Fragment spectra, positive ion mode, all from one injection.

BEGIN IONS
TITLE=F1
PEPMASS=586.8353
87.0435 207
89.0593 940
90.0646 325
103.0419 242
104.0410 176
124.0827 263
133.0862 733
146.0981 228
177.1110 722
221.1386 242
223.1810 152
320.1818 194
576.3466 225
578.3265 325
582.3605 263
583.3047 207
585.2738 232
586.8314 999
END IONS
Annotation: Small ions: 133.0862 C6H13O3+, 89.0593 C4H9O2+, 87.0435 C4H7O2+. Commonly read as 133.0862 (polyethylene glycol unit), 89.0593 (polyethylene glycol unit), though other structures fit. Retention 3.6 min.

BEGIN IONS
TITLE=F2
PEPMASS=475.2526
87.0433 45 C4H7O2+
89.0600 285 C4H9O2+
102.0705 62
126.0913 50
131.0693 52 C6H11O3+
133.0865 310 C6H13O3+
144.0748 46
146.0935 69
155.0975 81
166.0891 168
168.1120 57
175.0968 60 C8H15O4+
177.1127 191 C8H17O4+
178.1121 46
188.1073 50
210.1158 94
265.1618 46
475.2521 999 C21H40NaO10+ (precursor)
END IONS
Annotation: Ion formula probably C21H40NaO10+. This ion alone may not settle the call. (p = 0.52). Retention 3.7 min.

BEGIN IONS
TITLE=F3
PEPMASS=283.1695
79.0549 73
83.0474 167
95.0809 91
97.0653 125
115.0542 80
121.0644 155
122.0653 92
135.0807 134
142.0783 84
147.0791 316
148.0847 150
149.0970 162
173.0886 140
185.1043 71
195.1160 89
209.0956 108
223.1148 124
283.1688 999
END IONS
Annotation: Composition C19H23O2+; not identified further. Retention 3.7 min.

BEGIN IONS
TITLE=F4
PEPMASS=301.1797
97.0650 81 C6H9O+
107.0843 63 C8H11+ (loss of C11H14O3)
121.0642 534 C8H9O+ (loss of C11H16O2)
121.1005 60 C9H13+ (loss of C10H12O3)
133.1009 59 C10H13+ (loss of C9H12O3)
135.0815 164
147.0804 289 C10H11O+ (loss of C9H14O2)
149.0956 203 C10H13O+ (loss of C9H12O2)
159.0783 64
161.0964 74 C11H13O+ (loss of C8H12O2)
163.1135 96
173.0955 248 C12H13O+ (loss of C7H12O2)
187.1102 157 C13H15O+ (loss of C6H10O2)
239.1439 72 C17H19O+ (loss of C2H6O2)
265.1584 233 C19H21O+ (loss of 2 H2O)
283.1710 999
284.1740 242
301.1801 891 C19H25O3+ (precursor)
END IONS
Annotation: Composition C19H25O3+; not identified further. (p = 1.00). Retention 3.7 min.

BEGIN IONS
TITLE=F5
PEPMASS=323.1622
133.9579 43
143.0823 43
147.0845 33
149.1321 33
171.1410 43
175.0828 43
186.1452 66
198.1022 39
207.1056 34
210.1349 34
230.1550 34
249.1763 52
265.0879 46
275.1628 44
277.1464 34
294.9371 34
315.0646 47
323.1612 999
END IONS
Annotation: Composition C19H24NaO3+; not identified further. This ion alone may not settle the call. Retention 3.6 min.

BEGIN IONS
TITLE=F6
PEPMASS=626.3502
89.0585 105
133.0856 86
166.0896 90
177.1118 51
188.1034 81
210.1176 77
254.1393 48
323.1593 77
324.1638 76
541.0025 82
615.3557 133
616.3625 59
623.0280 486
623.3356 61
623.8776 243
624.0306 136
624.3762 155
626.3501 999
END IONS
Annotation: Ion formula probably C30H53NNaO11+. This ion alone may not settle the call. Retention 3.6 min.

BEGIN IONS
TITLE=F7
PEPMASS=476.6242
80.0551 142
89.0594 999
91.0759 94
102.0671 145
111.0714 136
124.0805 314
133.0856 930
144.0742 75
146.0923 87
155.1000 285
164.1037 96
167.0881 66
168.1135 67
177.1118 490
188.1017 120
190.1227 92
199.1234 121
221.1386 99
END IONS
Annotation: Small ions: 91.0759 C4H11O2+, 89.0594 C4H9O2+. Commonly read as 89.0594 (polyethylene glycol unit), though other structures fit. Retention 3.7 min.

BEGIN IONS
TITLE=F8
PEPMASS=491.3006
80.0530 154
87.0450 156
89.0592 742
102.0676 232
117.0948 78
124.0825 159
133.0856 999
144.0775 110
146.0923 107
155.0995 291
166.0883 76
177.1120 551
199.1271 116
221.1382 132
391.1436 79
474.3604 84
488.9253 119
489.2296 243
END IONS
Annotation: Ion formula probably C28H43O7+. A better scan would help confirm this. (p = 0.75). Retention 3.8 min.

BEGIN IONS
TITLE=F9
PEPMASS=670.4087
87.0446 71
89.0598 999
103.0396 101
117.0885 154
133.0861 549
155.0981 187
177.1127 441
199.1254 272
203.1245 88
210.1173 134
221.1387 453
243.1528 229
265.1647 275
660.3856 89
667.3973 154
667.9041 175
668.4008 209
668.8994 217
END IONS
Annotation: Small ions: 133.0861 C6H13O3+, 103.0396 C4H7O3+, 89.0598 C4H9O2+, 87.0446 C4H7O2+. Commonly read as 133.0861 (polyethylene glycol unit), 89.0598 (polyethylene glycol unit), though other structures fit. Retention 3.7 min.

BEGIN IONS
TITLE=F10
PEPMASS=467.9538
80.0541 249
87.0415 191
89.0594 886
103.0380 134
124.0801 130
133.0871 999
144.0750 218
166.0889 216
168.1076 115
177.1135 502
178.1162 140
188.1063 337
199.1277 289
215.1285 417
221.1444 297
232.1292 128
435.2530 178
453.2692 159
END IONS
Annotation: Small ions: 103.0380 C4H7O3+, 89.0594 C4H9O2+. Commonly read as 89.0594 (polyethylene glycol unit), though other structures fit. Retention 3.7 min.

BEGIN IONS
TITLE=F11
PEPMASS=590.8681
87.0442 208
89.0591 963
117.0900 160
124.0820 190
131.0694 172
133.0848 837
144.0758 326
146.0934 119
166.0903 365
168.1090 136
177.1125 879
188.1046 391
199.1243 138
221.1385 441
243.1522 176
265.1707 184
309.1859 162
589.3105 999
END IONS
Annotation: Small ions: 144.0758 C5H10N3O2+, 89.0591 C4H9O2+, 87.0442 C4H7O2+. Commonly read as 89.0591 (polyethylene glycol unit), though other structures fit. Retention 3.6 min.

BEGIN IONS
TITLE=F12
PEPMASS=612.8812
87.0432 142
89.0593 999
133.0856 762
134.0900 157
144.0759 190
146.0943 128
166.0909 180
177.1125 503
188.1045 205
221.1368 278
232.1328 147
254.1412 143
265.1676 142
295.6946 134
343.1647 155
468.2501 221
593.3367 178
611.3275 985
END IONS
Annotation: Small ions: 144.0759 C5H10N3O2+, 89.0593 C4H9O2+, 87.0432 C4H7O2+. Commonly read as 89.0593 (polyethylene glycol unit), though other structures fit. Retention 3.6 min.

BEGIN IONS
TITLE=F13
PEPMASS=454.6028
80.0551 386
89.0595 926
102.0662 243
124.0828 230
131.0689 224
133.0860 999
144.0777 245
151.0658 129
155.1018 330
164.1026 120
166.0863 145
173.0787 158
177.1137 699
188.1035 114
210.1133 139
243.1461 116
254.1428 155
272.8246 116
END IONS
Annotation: Small ions: 133.0860 C6H13O3+, 89.0595 C4H9O2+. Commonly read as 133.0860 (polyethylene glycol unit), 89.0595 (polyethylene glycol unit), though other structures fit. Retention 3.7 min.

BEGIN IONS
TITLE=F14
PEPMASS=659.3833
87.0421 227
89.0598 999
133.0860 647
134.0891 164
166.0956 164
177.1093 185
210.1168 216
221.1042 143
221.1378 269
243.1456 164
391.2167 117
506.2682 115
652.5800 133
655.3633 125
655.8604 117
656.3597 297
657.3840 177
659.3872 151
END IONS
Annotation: Small ions: 133.0860 C6H13O3+, 89.0598 C4H9O2+. Commonly read as 133.0860 (polyethylene glycol unit), 89.0598 (polyethylene glycol unit), though other structures fit. Retention 3.7 min.

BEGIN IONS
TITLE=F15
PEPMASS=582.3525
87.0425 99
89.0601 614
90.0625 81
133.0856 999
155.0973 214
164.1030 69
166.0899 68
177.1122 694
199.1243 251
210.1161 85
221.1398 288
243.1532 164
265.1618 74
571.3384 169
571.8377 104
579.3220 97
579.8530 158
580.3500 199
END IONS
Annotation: Small ions: 89.0601 C4H9O2+. Commonly read as 89.0601 (polyethylene glycol unit), though other structures fit. Retention 3.6 min.

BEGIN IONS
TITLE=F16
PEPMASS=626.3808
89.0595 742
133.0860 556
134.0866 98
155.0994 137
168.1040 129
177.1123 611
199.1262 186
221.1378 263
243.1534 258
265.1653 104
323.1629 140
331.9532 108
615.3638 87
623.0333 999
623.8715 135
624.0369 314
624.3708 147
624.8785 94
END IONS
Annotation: Small ions: 133.0860 C6H13O3+, 89.0595 C4H9O2+. Commonly read as 133.0860 (polyethylene glycol unit), 89.0595 (polyethylene glycol unit), though other structures fit. Retention 3.6 min.

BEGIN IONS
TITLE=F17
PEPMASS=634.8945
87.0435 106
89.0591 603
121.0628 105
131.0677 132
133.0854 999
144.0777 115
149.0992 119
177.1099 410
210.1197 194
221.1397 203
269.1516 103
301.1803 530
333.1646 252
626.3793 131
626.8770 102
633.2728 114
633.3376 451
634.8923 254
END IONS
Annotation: Small ions: 89.0591 C4H9O2+, 87.0435 C4H7O2+. Commonly read as 89.0591 (polyethylene glycol unit), though other structures fit. Retention 3.6 min.

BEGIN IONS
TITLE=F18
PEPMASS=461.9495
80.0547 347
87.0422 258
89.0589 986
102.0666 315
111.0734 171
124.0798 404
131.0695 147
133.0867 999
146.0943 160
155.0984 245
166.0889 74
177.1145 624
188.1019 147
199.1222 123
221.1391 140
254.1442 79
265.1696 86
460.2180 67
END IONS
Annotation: Small ions: 89.0589 C4H9O2+. Commonly read as 89.0589 (polyethylene glycol unit), though other structures fit. Retention 3.7 min.

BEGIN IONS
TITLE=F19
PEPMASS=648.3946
87.0422 136
89.0585 683 C4H9O2+
90.0621 124
103.0411 114 C7H5N+•
131.0680 91
133.0862 999 C6H13O3+
134.0907 89
155.0986 140
177.1130 997
186.1236 99
199.1258 107
221.1391 458 C10H21O5+
235.1199 103 C13H17NO3+•
243.1474 145
265.1639 111 C12H25O6+
309.1935 93
645.8844 188
646.3834 240
END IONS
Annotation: Ion formula probably C32H58NO12+. A better scan would help confirm this. (p = 0.81). Retention 3.7 min.

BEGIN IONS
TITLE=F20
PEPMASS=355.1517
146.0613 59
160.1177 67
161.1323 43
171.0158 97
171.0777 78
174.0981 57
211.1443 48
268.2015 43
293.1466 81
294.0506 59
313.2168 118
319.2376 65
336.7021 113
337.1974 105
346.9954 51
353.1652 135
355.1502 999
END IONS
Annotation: Composition C19H24NaO5+; not identified further. This ion alone may not settle the call. Retention 3.6 min.

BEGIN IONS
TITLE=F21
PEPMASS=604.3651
80.0547 133
89.0591 999 C4H9O2+
133.0856 843 C6H13O3+
134.0889 96
155.0993 127
175.0984 105 C11H13NO+•
177.1110 534 C8H17O4+
199.1275 276
221.1385 369 C10H21O5+
232.1299 86
243.1522 84
265.1601 95
283.1676 143 C19H23O2+
301.1790 249 C19H25O3+
593.3490 184
601.3140 127
601.8583 135
602.3574 145
END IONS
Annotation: Ion formula probably C30H54NO11+. A better scan would help confirm this. (p = 0.81). Retention 3.6 min.

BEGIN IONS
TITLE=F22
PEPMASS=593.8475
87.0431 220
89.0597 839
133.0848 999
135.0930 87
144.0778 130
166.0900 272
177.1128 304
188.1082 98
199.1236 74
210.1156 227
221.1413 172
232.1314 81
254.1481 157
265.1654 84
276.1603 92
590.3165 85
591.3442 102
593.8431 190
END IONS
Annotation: Small ions: 89.0597 C4H9O2+, 87.0431 C4H7O2+. Commonly read as 89.0597 (polyethylene glycol unit), though other structures fit. Retention 3.6 min.

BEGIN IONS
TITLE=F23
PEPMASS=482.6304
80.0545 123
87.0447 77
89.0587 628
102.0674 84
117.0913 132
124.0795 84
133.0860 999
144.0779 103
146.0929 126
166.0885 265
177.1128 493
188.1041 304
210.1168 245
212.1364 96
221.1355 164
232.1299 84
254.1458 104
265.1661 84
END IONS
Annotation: Small ions: 133.0860 C6H13O3+, 117.0913 C6H13O2+, 89.0587 C4H9O2+, 87.0447 C4H7O2+. Commonly read as 133.0860 (polyethylene glycol unit), 89.0587 (polyethylene glycol unit), though other structures fit. Retention 3.7 min.

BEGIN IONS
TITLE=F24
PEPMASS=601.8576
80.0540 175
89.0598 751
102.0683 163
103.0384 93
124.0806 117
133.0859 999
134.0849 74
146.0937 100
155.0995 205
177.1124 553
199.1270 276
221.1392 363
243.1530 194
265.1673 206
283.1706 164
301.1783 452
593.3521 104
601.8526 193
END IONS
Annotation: Small ions: 133.0859 C6H13O3+, 103.0384 C4H7O3+, 89.0598 C4H9O2+. Commonly read as 133.0859 (polyethylene glycol unit), 89.0598 (polyethylene glycol unit), though other structures fit. Retention 3.6 min.

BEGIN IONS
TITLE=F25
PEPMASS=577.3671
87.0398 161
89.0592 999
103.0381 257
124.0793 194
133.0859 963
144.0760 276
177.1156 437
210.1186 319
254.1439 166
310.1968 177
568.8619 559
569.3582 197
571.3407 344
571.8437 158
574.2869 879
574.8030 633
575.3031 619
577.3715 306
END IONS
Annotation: Small ions: 144.0760 C5H10N3O2+, 133.0859 C6H13O3+, 103.0381 C4H7O3+, 89.0592 C4H9O2+. Commonly read as 133.0859 (polyethylene glycol unit), 89.0592 (polyethylene glycol unit), though other structures fit. Retention 3.5 min.

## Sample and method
Organism or sample type: Homo sapiens
Mass spectrometer: maXis
Study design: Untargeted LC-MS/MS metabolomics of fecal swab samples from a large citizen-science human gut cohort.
Material: feces
Clinical group: unhealthy (not otherwise specified)
Extract: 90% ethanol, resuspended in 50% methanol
Data set: AmericanGut3K dataset
